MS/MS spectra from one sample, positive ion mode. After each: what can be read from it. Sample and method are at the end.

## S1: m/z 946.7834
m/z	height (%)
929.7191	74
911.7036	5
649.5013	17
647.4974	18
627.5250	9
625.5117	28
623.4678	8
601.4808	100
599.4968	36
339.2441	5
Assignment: Likely formula C61H100O6 ([M+NH4]+, ion C61H104NO6+). Retention 26.9 min.

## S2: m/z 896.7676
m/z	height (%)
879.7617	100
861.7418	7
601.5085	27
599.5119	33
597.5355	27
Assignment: Tentative composition C57H102NO6+. Retention 26.9 min.

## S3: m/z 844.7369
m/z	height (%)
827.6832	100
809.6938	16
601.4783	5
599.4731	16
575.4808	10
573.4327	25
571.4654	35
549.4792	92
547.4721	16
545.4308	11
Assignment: Composition C53H98NO6+; not identified further. Much of the strong signal is not assigned to this ion. Retention 27.0 min.

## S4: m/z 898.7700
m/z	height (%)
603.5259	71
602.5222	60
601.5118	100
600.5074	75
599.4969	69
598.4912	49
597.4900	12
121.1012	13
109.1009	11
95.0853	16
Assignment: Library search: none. No confident formula. Fragments with one fitting formula: 121.1012 C9H13+, 109.1009 C8H13+, 95.0853 C7H11+. Retention 27.0 min.

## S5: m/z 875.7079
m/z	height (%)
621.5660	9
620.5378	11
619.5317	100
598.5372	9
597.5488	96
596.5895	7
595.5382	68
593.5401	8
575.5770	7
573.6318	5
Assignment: Composition C55H96NaO6+; not identified further. This scan alone may not settle the call. Retention 27.0 min.

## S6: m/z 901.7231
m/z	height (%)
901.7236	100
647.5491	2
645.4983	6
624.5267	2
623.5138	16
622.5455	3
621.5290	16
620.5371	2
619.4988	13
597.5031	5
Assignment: Composition C57H98NaO6+; not identified further. This scan alone may not settle the call. Retention 27.0 min.

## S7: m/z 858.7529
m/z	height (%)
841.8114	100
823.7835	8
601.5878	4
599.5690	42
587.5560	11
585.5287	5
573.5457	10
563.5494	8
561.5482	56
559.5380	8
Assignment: Composition C54H100NO6+; not identified further. This scan alone may not settle the call. Retention 27.0 min.

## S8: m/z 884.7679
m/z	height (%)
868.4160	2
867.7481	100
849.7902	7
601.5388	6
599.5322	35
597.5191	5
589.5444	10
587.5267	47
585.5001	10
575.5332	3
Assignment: Tentative composition C56H102NO6+. Retention 27.0 min.

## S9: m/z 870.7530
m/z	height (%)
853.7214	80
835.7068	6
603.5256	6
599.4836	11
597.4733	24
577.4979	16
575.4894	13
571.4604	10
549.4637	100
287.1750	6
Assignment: Composition C55H100NO6+; not identified further. Much of the strong signal is not assigned to this ion. Retention 27.2 min.

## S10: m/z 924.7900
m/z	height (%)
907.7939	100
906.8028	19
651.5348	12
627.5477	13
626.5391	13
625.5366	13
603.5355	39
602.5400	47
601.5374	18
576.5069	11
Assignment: Composition C59H104NO6+; not identified further. The selected precursor is its M+2 isotope peak. Retention 27.2 min.

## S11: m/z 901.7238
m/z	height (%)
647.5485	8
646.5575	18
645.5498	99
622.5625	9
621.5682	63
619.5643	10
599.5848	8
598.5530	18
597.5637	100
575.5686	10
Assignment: Composition C57H98NaO6+; not identified further. This scan alone may not settle the call. Retention 27.2 min.

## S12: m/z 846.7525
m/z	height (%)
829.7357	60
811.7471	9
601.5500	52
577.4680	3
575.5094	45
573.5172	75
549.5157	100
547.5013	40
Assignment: Composition C53H100NO6+; not identified further. This scan alone may not settle the call. Retention 27.2 min.

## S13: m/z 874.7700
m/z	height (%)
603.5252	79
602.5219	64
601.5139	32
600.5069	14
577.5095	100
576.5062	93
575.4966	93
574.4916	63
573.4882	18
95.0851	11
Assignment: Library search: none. No confident formula. Fragments with one fitting formula: 95.0851 C7H11+. Retention 27.2 min.

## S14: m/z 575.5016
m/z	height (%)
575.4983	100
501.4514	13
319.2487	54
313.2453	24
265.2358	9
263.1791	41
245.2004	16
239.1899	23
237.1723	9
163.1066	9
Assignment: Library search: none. No confident formula. Retention 27.3 min.

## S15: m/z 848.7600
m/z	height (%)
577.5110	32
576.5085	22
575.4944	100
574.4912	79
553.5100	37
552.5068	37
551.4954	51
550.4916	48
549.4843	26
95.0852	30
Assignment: Composition C53H100NO6+; not identified further. The selected precursor is its M+2 isotope peak. Retention 27.4 min.

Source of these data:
Organism: Homo sapiens
MS platform: LTQ Velos ETD
Material: blood plasma
Clinical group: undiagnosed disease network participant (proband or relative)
Method: LC-MS/MS lipidomics positive mode
Project: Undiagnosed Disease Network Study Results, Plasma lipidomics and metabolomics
